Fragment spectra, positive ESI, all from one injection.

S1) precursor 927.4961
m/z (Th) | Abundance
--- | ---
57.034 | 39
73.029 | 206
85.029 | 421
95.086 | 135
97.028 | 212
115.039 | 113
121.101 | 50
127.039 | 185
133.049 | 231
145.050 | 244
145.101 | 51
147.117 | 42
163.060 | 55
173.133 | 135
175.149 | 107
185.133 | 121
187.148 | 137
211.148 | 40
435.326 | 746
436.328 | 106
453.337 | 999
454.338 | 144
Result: Tentative composition C47H75O18+. Confidence 0.64. It comes off at 253 s.
Peak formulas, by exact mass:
- 73.029 = C3H5O2+
- 85.029 = C4H5O2+
- 95.086 = C7H11+
- 97.028 = C5H5O2+
- 115.039 = C5H7O3+
- 121.101 = C9H13+
- 127.039 = C6H7O3+
- 133.049 = C5H9O4+
- 145.050 = C6H9O4+
- 145.101 = C11H13+
- 147.117 = C11H15+
- 163.060 = C6H11O5+
- 173.133 = C13H17+
- 175.149 = C13H19+
- 185.133 = C14H17+
- 187.148 = C14H19+
- 435.326 = C30H43O2+
- 453.337 = C30H45O3+

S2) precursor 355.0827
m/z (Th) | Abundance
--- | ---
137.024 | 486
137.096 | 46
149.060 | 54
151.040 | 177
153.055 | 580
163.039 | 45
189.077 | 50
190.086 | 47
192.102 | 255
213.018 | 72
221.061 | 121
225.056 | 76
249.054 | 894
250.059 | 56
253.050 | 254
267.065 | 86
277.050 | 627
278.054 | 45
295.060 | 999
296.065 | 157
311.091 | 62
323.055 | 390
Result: Tentative composition C19H15O7+. Confidence 0.67. It comes off at 266 s.
Peak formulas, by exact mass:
- 137.024 = C7H5O3+
- 149.060 = C9H9O2+
- 151.040 = C8H7O3+
- 153.055 = C8H9O3+
- 163.039 = C9H7O3+
- 221.061 = C15H9O2+
- 225.056 = C14H9O3+
- 249.054 = C16H9O3+
- 253.050 = C15H9O4+
- 267.065 = C16H11O4+ loss of C3H4O3
- 277.050 = C17H9O4+ loss of C2H6O3
- 295.060 = C17H11O5+ loss of C2H4O2
- 311.091 = C18H15O5+ loss of CO2
- 323.055 = C18H11O6+ loss of CH4O

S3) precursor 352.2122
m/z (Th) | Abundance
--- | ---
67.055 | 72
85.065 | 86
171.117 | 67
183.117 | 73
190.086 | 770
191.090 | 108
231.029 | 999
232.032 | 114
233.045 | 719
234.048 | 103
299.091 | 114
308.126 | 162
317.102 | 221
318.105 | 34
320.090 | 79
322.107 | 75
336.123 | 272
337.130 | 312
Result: Composition C19H30NO5+; not identified further. This scan alone may not settle the call. Some main peaks are unassigned, so the spectrum may be mixed. It comes off at 270 s.

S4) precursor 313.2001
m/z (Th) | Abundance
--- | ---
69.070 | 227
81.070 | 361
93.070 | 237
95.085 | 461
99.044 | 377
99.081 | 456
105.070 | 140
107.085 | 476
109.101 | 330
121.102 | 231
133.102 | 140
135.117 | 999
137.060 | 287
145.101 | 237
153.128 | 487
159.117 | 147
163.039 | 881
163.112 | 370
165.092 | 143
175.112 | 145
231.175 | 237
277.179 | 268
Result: Tentative composition C17H29O5+. The call may need more than this one scan. Confidence 0.53. It comes off at 272 s.
Peak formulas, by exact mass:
- 69.070 = C5H9+
- 81.070 = C6H9+
- 93.070 = C7H9+
- 95.085 = C7H11+
- 99.044 = C5H7O2+
- 99.081 = C6H11O+
- 105.070 = C8H9+
- 107.085 = C8H11+
- 109.101 = C8H13+
- 121.102 = C9H13+
- 133.102 = C10H13+
- 135.117 = C10H15+
- 137.060 = C8H9O2+
- 145.101 = C11H13+
- 153.128 = C10H17O+
- 159.117 = C12H15+
- 163.039 = C9H7O3+
- 163.112 = C11H15O+
- 165.092 = C10H13O2+
- 231.175 = C16H23O+ loss of CH6O4
- 277.179 = C17H25O3+ loss of 2 H2O

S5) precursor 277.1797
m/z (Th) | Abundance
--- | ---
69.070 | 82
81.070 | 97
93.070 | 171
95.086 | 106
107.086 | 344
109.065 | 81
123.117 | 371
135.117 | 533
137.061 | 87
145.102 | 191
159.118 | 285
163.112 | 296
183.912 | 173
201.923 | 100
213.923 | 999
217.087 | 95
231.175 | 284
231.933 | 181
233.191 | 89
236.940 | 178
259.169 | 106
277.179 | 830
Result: Composition C17H25O3+; not identified further. Confidence 0.99. It comes off at 272 s.
Peak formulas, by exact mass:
- 69.070 = C5H9+
- 81.070 = C6H9+
- 93.070 = C7H9+
- 95.086 = C7H11+
- 107.086 = C8H11+
- 109.065 = C7H9O+
- 123.117 = C9H15+
- 135.117 = C10H15+
- 137.061 = C8H9O2+
- 145.102 = C11H13+
- 159.118 = C12H15+
- 163.112 = C11H15O+
- 231.175 = C16H23O+ loss of CH2O2
- 233.191 = C16H25O+ loss of CO2
- 259.169 = C17H23O2+ loss of H2O
- 277.179 = C17H25O3+ (precursor)

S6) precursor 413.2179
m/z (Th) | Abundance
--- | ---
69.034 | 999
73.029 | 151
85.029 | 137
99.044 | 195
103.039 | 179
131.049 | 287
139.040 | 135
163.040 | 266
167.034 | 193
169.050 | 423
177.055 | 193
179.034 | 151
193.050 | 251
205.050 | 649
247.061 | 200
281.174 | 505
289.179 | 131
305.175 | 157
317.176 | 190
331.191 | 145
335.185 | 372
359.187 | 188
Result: Formula candidates: C21H33O8+ (score 0.78, explains 96%); C22H29N4O4+ (score 0.10, explains 96%). Top candidate: [M+H]+ of C21H32O8. Assuming C21H33O8+: main product ions: 359.187 C21H27O5+, 335.185 C19H27O5+, 331.191 C20H27O4+, 317.176 C19H25O4+, 305.175 C18H25O4+, 289.179 C18H25O3+, 281.174 C16H25O4+, 205.050 C11H9O4+, 193.050 C10H9O4+, 179.034 C9H7O4+, 177.055 C10H9O3+, 169.050 C8H9O4+, 167.034 C8H7O4+, 163.040 C9H7O3+, 139.040 C7H7O3+, 131.049 C9H7O+, 103.039 C4H7O3+, 99.044 C5H7O2+, 85.029 C4H5O2+, 73.029 C3H5O2+, 69.034 C4H5O+. Precursor loses 3 H2O to 359.187, C5H8O4 to 281.174. It comes off at 277 s.

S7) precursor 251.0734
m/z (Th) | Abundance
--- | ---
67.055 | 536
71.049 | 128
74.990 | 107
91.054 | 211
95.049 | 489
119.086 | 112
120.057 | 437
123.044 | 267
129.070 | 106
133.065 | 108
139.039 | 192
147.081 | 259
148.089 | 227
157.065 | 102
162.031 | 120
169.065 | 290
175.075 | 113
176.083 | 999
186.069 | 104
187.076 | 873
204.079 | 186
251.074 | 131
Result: Ion C13H15O3S+, likely [M+H]+ of C13H14O3S; structure open. Confidence 0.70. It comes off at 279 s.
Structure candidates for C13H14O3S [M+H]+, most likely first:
- C[S+]([O-])C=CC#CC=C1C=CC2(CCCO2)O1 (23%)
- CSC1OC1C#CC=C1C=CC2(CCCO2)O1 (in silico) (5%)
- none of these (72%)
Peak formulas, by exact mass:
- 67.055 = C5H7+
- 71.049 = C4H7O+
- 74.990 = C2H3OS+
- 91.054 = C7H7+
- 95.049 = C6H7O+
- 119.086 = C9H11+
- 120.057 = C8H8O+•
- 123.044 = C7H7O2+
- 129.070 = C10H9+
- 133.065 = C9H9O+
- 139.039 = C7H7O3+
- 147.081 = C10H11O+
- 148.089 = C10H12O+•
- 157.065 = C11H9O+ loss of C2H6O2S
- 162.031 = C9H6O3+•
- 169.065 = C12H9O+ loss of CH6O2S
- 175.075 = C11H11O2+ loss of C2H4OS
- 176.083 = C11H12O2+•
- 186.069 = C12H10O2+•
- 187.076 = C12H11O2+ loss of CH4OS
- 204.079 = C12H12O3+•
- 251.074 = C13H15O3S+ (precursor)

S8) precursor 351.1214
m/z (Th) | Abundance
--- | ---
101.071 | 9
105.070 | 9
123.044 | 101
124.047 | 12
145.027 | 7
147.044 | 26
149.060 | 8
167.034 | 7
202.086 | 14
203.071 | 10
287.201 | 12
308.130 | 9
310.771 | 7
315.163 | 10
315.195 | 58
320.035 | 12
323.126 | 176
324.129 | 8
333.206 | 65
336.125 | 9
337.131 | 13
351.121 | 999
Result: Precursor loses CO to 323.126. Fragments with one fitting formula: 123.044 C7H7O2+, 105.070 C8H9+, 101.071 C4H9N2O+. It comes off at 279 s.

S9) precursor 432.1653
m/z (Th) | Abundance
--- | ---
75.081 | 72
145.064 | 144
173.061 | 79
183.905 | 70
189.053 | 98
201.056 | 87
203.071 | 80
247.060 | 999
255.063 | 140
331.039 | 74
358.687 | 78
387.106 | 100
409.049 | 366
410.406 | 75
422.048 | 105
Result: Precursor loses C2H7N to 387.106. Fragments with one fitting formula: 75.081 C4H11O+. It comes off at 281 s.

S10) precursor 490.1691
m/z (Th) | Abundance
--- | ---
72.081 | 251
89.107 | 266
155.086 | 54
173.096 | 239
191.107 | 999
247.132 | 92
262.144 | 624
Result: Fragments with one fitting formula: 155.086 C12H11+, 89.107 C4H13N2+, 72.081 C4H10N+. It comes off at 284 s.

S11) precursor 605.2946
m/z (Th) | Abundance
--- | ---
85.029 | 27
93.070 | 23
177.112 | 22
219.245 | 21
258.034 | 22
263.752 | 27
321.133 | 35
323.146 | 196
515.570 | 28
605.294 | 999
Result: Formula candidates: C30H46NaO11+ (score 0.16, explains 72%). Fragments with one fitting formula: 93.070 C7H9+, 85.029 C4H5O2+. It comes off at 291 s.

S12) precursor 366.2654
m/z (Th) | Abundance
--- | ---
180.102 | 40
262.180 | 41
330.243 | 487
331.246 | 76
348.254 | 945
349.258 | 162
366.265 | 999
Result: Tentative composition C21H36NO4+. This scan alone may not settle the call. Confidence 0.74. It comes off at 292 s.
Peak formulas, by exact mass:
- 180.102 = C10H14NO2+
- 262.180 = C16H24NO2+
- 330.243 = C21H32NO2+ loss of 2 H2O
- 348.254 = C21H34NO3+ loss of H2O
- 366.265 = C21H36NO4+ (precursor)

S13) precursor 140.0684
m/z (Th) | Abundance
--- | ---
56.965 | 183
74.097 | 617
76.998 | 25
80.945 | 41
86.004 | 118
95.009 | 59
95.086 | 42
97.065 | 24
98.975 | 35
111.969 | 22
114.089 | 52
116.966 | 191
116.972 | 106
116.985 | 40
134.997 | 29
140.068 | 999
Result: No confident match or formula. It comes off at 295 s.

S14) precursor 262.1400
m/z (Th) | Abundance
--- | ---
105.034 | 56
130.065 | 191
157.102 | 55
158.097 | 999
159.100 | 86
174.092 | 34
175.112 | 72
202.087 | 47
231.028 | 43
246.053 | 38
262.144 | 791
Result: No confident match or formula. It comes off at 298 s.

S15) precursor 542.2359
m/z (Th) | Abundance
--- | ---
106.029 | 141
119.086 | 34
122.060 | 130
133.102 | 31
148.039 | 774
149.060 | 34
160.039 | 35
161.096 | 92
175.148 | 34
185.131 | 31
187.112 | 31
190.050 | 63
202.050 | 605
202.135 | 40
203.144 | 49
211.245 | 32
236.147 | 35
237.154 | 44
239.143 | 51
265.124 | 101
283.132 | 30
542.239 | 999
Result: [M+H]+ of C29H35NO9; a weak lead is 11-deacetyl pyripyropene A, CC(=O)OC1CCC2(C)C(CC(OC(C)=O)C3(C)Oc4cc(-c5cccnc5)oc(=O)c4C(O)C23)C1(C)CO or something close to it. Likely class: Steroids and steroid derivatives. Confidence 0.52. It comes off at 305 s.
Structure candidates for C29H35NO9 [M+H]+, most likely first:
- 7-deacetylpyripyropene A, CC(=O)OCC1(C)C(OC(C)=O)CCC2(C)C1CC(O)C1(C)Oc3cc(-c4cccnc4)oc(=O)c3C(O)C21 (27%)
- 1-deacetylpyripyropene A, CC(=O)OCC1(C)C(O)CCC2(C)C1CC(OC(C)=O)C1(C)Oc3cc(-c4cccnc4)oc(=O)c3C(O)C21 (15%)
- 11-deacetyl pyripyropene A, CC(=O)OC1CCC2(C)C(CC(OC(C)=O)C3(C)Oc4cc(-c5cccnc5)oc(=O)c4C(O)C23)C1(C)CO (5%)
- none of these (53%)
Peak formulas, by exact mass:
- 106.029 = C6H4NO+
- 119.086 = C9H11+
- 122.060 = C7H8NO+
- 133.102 = C10H13+
- 148.039 = C8H6NO2+
- 149.060 = C9H9O2+
- 160.039 = C9H6NO2+
- 161.096 = C11H13O+
- 175.148 = C13H19+
- 190.050 = C10H8NO3+
- 202.050 = C11H8NO3+
- 203.144 = C14H19O+
- 239.143 = C17H19O+
- 265.124 = C18H17O2+
- 542.239 = C29H36NO9+ (precursor)

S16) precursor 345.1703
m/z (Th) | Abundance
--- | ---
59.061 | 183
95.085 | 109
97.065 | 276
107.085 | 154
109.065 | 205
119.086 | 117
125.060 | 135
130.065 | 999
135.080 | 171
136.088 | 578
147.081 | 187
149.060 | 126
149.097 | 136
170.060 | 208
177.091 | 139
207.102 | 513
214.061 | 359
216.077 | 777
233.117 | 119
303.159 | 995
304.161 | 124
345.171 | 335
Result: Tentative composition C20H25O5+. This ion alone may not settle the call. Confidence 0.65. It comes off at 305 s.
Peak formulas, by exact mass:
- 95.085 = C7H11+
- 97.065 = C6H9O+
- 107.085 = C8H11+
- 109.065 = C7H9O+
- 119.086 = C9H11+
- 125.060 = C7H9O2+
- 135.080 = C9H11O+
- 136.088 = C9H12O+•
- 147.081 = C10H11O+
- 149.060 = C9H9O2+
- 149.097 = C10H13O+
- 177.091 = C11H13O2+
- 207.102 = C12H15O3+
- 233.117 = C14H17O3+
- 303.159 = C18H23O4+ loss of C2H2O
- 345.171 = C20H25O5+ (precursor)

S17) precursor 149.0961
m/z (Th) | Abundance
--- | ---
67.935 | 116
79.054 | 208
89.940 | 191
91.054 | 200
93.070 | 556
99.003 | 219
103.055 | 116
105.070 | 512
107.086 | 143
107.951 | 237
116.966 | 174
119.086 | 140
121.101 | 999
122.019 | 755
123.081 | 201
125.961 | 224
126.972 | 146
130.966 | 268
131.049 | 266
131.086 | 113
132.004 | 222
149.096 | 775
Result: Ion C10H13O+, likely [M+H]+ of C10H12O; structure open. Confidence 0.71. It comes off at 306 s.
Structure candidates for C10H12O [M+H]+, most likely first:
- Mesitaldehyde, Cc1cc(C)c(C=O)c(C)c1 (6%)
- 2,4,5-trimethylbenzaldehyde, Cc1cc(C)c(C=O)cc1C (4%)
- none of these (90%)
Peak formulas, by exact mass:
- 79.054 = C6H7+ loss of C4H6O
- 91.054 = C7H7+ loss of C3H6O
- 93.070 = C7H9+ loss of C3H4O
- 103.055 = C8H7+ loss of C2H6O
- 105.070 = C8H9+ loss of C2H4O
- 107.086 = C8H11+ loss of C2H2O
- 119.086 = C9H11+ loss of CH2O
- 121.101 = C9H13+ loss of CO
- 123.081 = C8H11O+ loss of C2H2
- 131.086 = C10H11+ loss of H2O
- 149.096 = C10H13O+ (precursor)

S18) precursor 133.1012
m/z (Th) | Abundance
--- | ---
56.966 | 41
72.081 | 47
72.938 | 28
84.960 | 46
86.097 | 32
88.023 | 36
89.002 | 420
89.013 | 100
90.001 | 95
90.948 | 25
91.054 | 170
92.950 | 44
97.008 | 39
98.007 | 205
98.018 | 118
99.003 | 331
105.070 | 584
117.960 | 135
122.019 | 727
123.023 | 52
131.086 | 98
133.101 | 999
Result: Composition C10H13+; not identified further. Some main peaks are unassigned, so the spectrum may be mixed. It comes off at 307 s.

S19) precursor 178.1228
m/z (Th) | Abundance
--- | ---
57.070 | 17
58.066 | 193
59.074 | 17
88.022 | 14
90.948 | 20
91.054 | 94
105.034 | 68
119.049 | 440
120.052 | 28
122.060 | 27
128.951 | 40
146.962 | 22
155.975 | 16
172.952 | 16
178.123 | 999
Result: [M]+ of C11H16NO; a weak lead is trimethyl(phenacyl)azanium, C[N+](C)(C)CC(=O)c1ccccc1 or something close to it. Confidence 0.51. It comes off at 311 s.
Structure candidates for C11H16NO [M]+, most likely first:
- trimethyl(phenacyl)azanium, C[N+](C)(C)CC(=O)c1ccccc1 (44%)
- none of these (56%)
Peak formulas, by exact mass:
- 58.066 = C3H8N+
- 91.054 = C7H7+ loss of C4H9NO
- 105.034 = C7H5O+ loss of C4H11N
- 119.049 = C8H7O+ loss of C3H9N
- 122.060 = C7H8NO+ loss of C4H8
- 178.123 = C11H16NO+ (precursor)

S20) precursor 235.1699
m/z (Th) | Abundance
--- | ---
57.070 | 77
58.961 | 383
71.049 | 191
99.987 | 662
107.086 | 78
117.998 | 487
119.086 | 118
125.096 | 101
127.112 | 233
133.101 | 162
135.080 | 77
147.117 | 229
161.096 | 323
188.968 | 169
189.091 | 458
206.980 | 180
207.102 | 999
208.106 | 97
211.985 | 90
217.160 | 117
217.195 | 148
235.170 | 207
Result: Tentative composition C15H23O2+. Some main peaks are unassigned, so the spectrum may be mixed. It comes off at 312 s.

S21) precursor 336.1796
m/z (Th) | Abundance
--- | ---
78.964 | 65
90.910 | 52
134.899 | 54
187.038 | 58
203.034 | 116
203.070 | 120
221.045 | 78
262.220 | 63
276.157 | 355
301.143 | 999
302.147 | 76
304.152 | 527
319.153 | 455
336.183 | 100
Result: Formula candidates: C16H27NNaO5+ (score 0.15, explains 61%). Precursor loses NH3 to 319.153, H2O + NH3 to 301.143. It comes off at 312 s.

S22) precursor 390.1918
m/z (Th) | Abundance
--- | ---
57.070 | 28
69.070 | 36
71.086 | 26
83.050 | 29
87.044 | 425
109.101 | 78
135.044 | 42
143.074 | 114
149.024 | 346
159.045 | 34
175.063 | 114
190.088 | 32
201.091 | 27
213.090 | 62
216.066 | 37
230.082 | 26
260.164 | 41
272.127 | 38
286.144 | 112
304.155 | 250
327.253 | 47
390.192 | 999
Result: Formula candidates: C21H28NO6+ (score 0.82, explains 93%). Assuming C21H28NO6+: main product ions: 304.155 C17H22NO4+, 286.144 C17H20NO3+, 272.127 C16H18NO3+, 260.164 C16H22NO2+, 230.082 C13H12NO3+, 216.066 C12H10NO3+, 213.090 C14H13O2+, 201.091 C13H13O2+, 159.045 C10H7O2+, 149.024 C8H5O3+, 135.044 C8H7O2+, 109.101 C8H13+, 87.044 C4H7O2+, 83.050 C5H7O+, 71.086 C5H11+, 69.070 C5H9+, 57.070 C4H9+. It comes off at 315 s.

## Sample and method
Mass spectrometer: Q-Exactive plus
Preparation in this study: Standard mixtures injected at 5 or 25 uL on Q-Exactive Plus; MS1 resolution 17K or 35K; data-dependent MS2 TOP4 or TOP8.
Method: MS1 resolution 17K, TOP4
Material: NIH standard mixture
Dose: concentration level 1
Run type: standard
Project: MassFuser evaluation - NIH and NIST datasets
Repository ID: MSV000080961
